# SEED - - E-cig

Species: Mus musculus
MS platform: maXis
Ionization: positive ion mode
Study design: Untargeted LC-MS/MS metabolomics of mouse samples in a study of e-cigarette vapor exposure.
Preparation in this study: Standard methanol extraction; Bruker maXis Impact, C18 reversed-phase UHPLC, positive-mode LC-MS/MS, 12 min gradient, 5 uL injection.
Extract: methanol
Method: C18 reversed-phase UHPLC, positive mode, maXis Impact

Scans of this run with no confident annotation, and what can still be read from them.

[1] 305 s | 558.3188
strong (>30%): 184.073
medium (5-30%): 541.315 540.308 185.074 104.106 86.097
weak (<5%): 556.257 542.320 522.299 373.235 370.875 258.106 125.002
Tentatively the lipid LPC 20:5;O (C28H48NO8P, [M+H]+).
Peaks: m/z 540.308 C28H47NO7P+ loss of H2O; m/z 184.073 C5H15NO4P+; m/z 104.106 C5H14NO+; m/z 86.097 C5H12N+

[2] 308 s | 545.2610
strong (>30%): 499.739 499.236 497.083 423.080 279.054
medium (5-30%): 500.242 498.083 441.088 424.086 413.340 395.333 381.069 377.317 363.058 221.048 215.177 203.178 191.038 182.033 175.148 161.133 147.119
By mass alone: 161.133 C12H17+. Formula: undetermined. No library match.

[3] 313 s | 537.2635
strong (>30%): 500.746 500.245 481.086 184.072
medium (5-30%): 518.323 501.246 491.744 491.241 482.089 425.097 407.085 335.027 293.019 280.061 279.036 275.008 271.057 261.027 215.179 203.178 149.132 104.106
By mass alone: 149.132 C11H17+, 104.106 C5H14NO+. Formula: undetermined. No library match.

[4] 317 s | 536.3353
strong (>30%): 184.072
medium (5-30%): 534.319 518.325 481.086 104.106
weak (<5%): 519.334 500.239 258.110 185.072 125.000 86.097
Tentatively the lipid LPC 18:2;O (C26H50NO8P, [M+H]+).
Peaks: m/z 518.325 C26H49NO7P+ loss of H2O; m/z 184.072 C5H15NO4P+; m/z 104.106 C5H14NO+

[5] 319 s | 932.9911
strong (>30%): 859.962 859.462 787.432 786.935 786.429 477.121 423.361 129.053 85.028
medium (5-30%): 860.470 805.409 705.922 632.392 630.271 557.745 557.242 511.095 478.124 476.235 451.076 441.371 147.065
Neutral losses: C6H10O4 to 786.935. By mass alone: 85.028 C4H5O2+. Formula: undetermined. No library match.

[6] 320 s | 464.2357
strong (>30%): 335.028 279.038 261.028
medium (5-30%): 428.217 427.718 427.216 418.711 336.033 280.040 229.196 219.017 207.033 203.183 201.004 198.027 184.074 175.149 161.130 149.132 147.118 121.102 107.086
By mass alone: 149.132 C11H17+, 121.102 C9H13+, 107.086 C8H11+. Formula: undetermined. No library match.

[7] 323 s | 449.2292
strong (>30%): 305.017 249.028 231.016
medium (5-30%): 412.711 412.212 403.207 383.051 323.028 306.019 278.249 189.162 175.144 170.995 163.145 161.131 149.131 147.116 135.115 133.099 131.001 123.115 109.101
By mass alone: 147.116 C11H15+, 109.101 C8H13+. Formula: undetermined. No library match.

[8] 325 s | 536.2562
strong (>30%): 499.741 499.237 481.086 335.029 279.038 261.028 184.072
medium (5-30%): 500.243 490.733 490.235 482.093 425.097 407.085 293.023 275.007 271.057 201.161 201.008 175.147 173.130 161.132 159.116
By mass alone: 161.132 C12H17+, 159.116 C12H15+. Formula: undetermined. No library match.

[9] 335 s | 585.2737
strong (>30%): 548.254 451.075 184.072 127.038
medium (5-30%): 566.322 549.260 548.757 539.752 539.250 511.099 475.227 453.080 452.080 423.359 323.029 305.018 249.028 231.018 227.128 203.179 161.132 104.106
By mass alone: 161.132 C12H17+, 104.106 C5H14NO+. Formula: undetermined. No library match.

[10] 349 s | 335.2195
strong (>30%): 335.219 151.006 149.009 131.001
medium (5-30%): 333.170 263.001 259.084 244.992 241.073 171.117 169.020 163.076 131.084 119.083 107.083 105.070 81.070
Ion formula probably C20H31O4+. The call may need more than this one scan. Some main peaks are unassigned, so the spectrum may be mixed.

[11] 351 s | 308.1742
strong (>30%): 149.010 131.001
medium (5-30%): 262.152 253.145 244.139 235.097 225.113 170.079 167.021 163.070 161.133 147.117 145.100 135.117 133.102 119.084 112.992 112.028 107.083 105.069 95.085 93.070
Ion formula probably C19H22N3O+. Some main peaks are unassigned, so the spectrum may be mixed.

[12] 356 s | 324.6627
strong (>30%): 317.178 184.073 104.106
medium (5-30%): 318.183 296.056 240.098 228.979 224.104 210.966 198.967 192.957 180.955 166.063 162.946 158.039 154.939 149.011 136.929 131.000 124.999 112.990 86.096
By mass alone: 104.106 C5H14NO+, 86.096 C5H12N+. Often a marker: 104.106 (choline); isomers are possible. Formula: undetermined. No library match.

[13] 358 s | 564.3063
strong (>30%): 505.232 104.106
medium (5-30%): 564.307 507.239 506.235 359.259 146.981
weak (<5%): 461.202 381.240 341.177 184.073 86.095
Likely the lipid LPC 20:5 (C28H48NO7P, [M+Na]+).
Peaks: m/z 564.307 C28H48NNaO7P+ precursor; m/z 505.232 C25H39NaO7P+ loss of C3H9N; m/z 146.981 C2H5NaO4P+; m/z 104.106 C5H14NO+

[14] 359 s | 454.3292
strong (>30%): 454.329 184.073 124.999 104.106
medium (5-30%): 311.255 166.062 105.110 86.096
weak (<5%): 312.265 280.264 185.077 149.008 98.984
Likely the lipid LPC O-14:0 (C22H48NO6P, [M+H]+).
Peaks: m/z 454.329 C22H49NO6P+ precursor; m/z 311.255 C19H35O3+; m/z 166.062 C5H13NO3P+; m/z 124.999 C2H6O4P+; m/z 104.106 C5H14NO+; m/z 86.096 C5H12N+

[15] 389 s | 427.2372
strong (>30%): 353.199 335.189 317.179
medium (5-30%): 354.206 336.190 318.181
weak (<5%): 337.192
Formula candidates: C20H35N4O4S+ (score 0.10, explains 97%). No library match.

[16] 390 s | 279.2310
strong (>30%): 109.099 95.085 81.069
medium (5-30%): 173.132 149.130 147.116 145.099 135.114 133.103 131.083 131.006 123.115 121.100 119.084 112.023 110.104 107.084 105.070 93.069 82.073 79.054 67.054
Likely the lipid FA 18:3 (C18H30O2, [M+H]+).
Peaks: m/z 147.116 C11H15+; m/z 145.099 C11H13+; m/z 123.115 C9H15+; m/z 121.100 C9H13+; m/z 119.084 C9H11+; m/z 107.084 C8H11+; m/z 105.070 C8H9+; m/z 95.085 C7H11+; m/z 93.069 C7H9+; m/z 81.069 C6H9+; m/z 79.054 C6H7+; m/z 67.054 C5H7+

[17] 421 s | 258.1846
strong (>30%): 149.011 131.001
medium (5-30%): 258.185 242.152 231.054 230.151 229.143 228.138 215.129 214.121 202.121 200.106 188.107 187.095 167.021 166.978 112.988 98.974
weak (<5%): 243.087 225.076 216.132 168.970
Composition C17H24NO+; not identified further. This scan alone may not settle the call. Some main peaks are unassigned, so the spectrum may be mixed.

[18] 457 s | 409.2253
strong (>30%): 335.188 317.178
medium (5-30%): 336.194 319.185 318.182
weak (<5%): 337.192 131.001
Formula candidates: C20H33N4O3S+ (score 0.11, explains 100%). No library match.

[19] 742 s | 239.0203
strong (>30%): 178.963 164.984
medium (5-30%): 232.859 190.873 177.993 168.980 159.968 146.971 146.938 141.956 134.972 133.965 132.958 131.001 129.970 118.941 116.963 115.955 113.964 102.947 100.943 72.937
Reads as inorganic or metal-containing ion.
